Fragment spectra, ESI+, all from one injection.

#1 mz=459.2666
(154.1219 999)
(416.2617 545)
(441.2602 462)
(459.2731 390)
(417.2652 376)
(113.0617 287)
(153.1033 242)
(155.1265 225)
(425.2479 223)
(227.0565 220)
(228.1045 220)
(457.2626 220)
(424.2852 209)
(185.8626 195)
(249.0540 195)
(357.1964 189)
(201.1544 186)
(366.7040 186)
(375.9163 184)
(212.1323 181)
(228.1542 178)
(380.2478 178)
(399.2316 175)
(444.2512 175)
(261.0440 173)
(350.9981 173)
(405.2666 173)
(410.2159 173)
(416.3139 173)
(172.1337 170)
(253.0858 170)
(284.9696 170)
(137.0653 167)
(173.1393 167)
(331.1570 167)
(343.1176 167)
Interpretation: Mass differences fit HNCO to 416.2617. By mass alone: 172.1337 C9H18NO2+. No formula scored well. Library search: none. RT = 4.0 min

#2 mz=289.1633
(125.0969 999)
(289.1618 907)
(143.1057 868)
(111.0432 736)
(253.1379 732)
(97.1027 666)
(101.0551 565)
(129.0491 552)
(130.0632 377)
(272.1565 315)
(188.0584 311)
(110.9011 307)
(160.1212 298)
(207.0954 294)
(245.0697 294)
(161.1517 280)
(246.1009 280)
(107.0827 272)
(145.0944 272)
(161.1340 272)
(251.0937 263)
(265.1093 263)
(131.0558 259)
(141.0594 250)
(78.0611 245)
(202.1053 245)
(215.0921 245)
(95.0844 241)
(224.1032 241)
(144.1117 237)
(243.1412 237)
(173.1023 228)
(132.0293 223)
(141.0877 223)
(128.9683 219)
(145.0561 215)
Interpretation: Tentative composition C14H25O6+. Some main peaks are unassigned, so the spectrum may be mixed. RT = 4.1 min

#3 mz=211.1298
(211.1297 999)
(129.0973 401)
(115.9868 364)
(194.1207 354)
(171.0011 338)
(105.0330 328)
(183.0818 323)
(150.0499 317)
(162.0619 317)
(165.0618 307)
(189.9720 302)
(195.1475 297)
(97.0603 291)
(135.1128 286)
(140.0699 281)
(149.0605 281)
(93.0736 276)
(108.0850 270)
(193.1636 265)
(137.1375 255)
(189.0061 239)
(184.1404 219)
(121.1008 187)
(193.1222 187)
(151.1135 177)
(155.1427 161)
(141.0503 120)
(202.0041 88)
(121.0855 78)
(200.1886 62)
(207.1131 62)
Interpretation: Tentative composition C10H20NaO3+. Another ion of the same compound would help confirm this. Some main peaks are unassigned, so the spectrum may be mixed. RT = 4.1 min

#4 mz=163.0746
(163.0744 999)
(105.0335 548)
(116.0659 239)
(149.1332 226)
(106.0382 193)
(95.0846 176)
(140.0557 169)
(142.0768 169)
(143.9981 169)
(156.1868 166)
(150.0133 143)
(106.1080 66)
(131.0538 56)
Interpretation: Ion C10H11O2+, likely [M+H]+ of C10H10O2; structure open. RT = 4.2 min

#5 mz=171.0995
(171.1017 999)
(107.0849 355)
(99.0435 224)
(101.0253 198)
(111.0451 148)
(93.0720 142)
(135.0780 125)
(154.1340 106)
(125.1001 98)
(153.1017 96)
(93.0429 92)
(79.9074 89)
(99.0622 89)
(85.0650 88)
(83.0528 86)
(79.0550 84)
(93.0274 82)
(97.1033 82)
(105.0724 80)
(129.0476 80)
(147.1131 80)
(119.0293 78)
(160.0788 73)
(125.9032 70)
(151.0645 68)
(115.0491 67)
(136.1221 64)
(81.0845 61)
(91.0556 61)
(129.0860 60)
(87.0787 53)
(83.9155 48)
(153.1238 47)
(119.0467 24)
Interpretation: Mass differences fit 2 H2O to 135.0780. By mass alone: 115.0491 C4H7N2O2+, 107.0849 C8H11+. No formula scored well. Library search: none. RT = 4.2 min

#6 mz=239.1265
(163.0759 999) C10H11O2+ loss of C3H8O2
(105.0333 325) C7H5O+
(117.0911 105) C6H13O2+
(164.0779 82)
(123.1151 67)
(198.0651 63)
(200.1154 63)
(203.9639 59)
(103.0789 56)
(163.0147 56)
(111.0479 55)
(215.1017 54)
(163.0376 52)
(196.9839 51)
(159.1095 49)
(108.0581 47)
(165.0847 45)
(145.1043 44)
(160.9679 41)
(148.9464 40)
(133.1031 37)
(222.1499 37)
(129.8731 36)
(220.0542 34)
(106.0343 32)
(171.1155 30)
(223.1317 30)
(202.8270 27)
Interpretation: Ion C13H19O4+, likely [M+H]+ of C13H18O4; structure open. Likely class: Benzene and substituted derivatives. This scan alone may not settle the call. (p = 0.93). RT = 4.2 min.
Candidates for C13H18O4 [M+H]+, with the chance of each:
  1-(2-hydroxypropoxy)propan-2-yl benzoate, CC(O)COCC(C)OC(=O)c1ccccc1: 0.17
  1-(1-hydroxypropan-2-yloxy)propan-2-yl benzoate, CC(CO)OCC(C)OC(=O)c1ccccc1: 0.08
  2-(2-hydroxypropoxy)propyl benzoate, CC(O)COC(C)COC(=O)c1ccccc1: 0.08
  3-(3-hydroxypropoxy)propyl benzoate, O=C(OCCCOCCCO)c1ccccc1: 0.05
  2-(1-hydroxypropan-2-yloxy)propyl benzoate, CC(CO)OC(C)COC(=O)c1ccccc1: 0.04
  none of these: 0.58

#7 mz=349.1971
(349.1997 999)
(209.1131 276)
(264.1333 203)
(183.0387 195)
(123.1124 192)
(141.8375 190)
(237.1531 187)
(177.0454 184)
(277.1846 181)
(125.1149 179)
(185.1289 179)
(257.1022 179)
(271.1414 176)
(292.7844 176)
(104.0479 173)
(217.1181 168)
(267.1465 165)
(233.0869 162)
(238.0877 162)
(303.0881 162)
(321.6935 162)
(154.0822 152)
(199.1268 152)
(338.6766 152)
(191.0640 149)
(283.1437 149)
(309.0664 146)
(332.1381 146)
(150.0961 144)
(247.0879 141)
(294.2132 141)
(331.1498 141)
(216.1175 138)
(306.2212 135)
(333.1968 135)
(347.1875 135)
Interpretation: Tentative composition C18H30NaO5+. Another ion of the same compound would help confirm this. Some main peaks are unassigned, so the spectrum may be mixed. RT = 4.2 min

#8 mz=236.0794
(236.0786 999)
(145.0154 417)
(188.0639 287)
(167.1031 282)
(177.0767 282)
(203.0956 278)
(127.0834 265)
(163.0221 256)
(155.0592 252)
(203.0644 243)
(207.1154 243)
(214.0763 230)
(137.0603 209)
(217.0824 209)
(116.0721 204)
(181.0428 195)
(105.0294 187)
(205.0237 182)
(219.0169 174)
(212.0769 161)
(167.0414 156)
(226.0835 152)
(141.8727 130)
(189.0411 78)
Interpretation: Mass differences fit C3H9NO2 to 145.0154. No formula scored well. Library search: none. RT = 4.2 min

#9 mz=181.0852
(139.0390 999) C7H7O3+ loss of C3H6
(95.0503 150)
(121.0277 127) C7H5O2+ loss of C3H8O
(181.0847 108) C10H13O3+ (precursor)
(140.0410 78)
(156.1395 54)
(96.0523 46)
(137.0978 33)
(169.0536 28)
(123.0316 27)
(112.0283 27)
(97.0563 25)
(138.9076 25)
(157.0225 23)
(97.9710 23)
(105.0438 22)
(159.9706 22)
(141.0968 22)
(77.0363 21)
(139.8652 21)
(169.1500 21)
(176.9845 20)
Interpretation: [M+H]+ of C10H12O3; best candidate, uncertain: Propylparaben, CCCOC(=O)c1ccc(O)cc1. This scan alone may not settle the call. (p = 0.52). RT = 4.3 min.
Candidates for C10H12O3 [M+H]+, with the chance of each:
  Propylparaben, CCCOC(=O)c1ccc(O)cc1: 0.52
  Isopropylparaben, CC(C)OC(=O)c1ccc(O)cc1: 0.08
  none of these: 0.40

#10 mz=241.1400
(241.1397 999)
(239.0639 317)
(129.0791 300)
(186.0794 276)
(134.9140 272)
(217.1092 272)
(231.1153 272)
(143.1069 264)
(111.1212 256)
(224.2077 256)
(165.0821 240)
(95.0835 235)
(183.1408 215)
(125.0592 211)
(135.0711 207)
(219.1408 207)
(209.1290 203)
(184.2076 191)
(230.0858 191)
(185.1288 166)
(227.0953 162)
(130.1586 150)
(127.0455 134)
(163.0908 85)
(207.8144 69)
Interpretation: Composition C11H22NaO4+; not identified further. Another ion of the same compound would help confirm this. Some main peaks are unassigned, so the spectrum may be mixed. RT = 4.4 min

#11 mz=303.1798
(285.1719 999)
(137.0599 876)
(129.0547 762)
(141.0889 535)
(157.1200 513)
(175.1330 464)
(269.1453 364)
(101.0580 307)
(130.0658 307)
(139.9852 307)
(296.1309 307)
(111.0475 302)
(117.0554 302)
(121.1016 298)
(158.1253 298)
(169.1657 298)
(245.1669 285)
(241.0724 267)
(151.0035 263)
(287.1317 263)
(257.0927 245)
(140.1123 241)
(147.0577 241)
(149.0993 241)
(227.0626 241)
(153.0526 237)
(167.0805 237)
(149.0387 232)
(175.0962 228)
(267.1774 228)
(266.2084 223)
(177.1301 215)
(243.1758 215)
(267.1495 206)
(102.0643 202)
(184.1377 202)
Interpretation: Tentative composition C15H27O6+. Some main peaks are unassigned, so the spectrum may be mixed. RT = 4.4 min

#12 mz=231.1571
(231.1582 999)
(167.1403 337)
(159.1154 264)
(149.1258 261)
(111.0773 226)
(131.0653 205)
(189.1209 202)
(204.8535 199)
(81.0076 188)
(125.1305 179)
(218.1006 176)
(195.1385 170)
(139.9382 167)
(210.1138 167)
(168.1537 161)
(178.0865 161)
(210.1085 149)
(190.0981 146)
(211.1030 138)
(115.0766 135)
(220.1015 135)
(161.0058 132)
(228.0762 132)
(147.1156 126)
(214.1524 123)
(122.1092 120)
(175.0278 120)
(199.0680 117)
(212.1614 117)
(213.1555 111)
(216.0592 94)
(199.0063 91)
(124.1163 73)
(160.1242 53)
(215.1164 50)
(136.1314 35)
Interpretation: Tentative composition C12H23O4+. This scan alone may not settle the call. Some main peaks are unassigned, so the spectrum may be mixed. RT = 4.4 min

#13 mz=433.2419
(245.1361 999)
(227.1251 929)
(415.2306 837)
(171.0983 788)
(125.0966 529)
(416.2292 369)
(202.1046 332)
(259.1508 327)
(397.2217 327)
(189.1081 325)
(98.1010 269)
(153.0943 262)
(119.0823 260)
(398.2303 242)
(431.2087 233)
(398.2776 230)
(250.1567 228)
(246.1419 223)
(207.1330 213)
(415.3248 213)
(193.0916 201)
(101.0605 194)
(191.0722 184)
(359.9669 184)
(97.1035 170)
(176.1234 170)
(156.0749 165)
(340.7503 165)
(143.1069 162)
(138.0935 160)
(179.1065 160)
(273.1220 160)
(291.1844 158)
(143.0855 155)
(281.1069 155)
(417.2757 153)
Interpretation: Tentative composition C21H37O9+. RT = 4.5 min

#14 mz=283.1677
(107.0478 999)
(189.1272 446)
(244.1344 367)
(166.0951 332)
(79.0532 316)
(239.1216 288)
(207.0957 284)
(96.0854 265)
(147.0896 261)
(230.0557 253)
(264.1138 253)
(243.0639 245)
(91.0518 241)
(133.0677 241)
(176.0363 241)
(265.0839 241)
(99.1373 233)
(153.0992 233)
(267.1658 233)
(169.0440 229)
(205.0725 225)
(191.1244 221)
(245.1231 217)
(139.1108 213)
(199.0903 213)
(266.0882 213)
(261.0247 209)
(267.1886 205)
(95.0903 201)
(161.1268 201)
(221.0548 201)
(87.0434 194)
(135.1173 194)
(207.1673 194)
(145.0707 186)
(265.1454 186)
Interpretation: By mass alone: 135.1173 C10H15+, 87.0434 C4H7O2+. No formula scored well. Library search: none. RT = 4.5 min

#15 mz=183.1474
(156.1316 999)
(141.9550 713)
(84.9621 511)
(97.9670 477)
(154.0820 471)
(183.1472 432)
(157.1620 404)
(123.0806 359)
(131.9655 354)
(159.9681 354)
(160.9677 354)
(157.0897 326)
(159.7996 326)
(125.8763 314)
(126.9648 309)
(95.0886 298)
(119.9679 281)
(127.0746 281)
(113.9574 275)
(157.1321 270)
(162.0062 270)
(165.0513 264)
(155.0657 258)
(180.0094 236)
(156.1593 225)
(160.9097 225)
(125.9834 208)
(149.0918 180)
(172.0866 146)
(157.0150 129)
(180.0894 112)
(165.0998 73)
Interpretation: Tentative composition C10H19N2O+. This scan alone may not settle the call. Some main peaks are unassigned, so the spectrum may be mixed. RT = 4.5 min

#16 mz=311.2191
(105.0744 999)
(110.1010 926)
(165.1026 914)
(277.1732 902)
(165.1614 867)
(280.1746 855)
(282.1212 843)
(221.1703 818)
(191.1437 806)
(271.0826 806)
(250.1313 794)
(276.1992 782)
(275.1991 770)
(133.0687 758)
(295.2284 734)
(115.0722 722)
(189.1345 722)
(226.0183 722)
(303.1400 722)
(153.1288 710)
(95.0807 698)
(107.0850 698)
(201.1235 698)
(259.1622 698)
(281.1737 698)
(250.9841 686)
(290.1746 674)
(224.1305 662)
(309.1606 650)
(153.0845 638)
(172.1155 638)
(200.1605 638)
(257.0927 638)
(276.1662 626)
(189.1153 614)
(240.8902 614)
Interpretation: Tentative composition C18H31O4+. This scan alone may not settle the call. Some main peaks are unassigned, so the spectrum may be mixed. RT = 4.6 min

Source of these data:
Organism or sample type: Homo sapiens
Instrument: maXis
Run details: method: C18 reverse phase, ESI positive, maXis Impact HD; clinical group: healthy; material: skin swab, thumb; extract: ethanol-water (1:1)
Title: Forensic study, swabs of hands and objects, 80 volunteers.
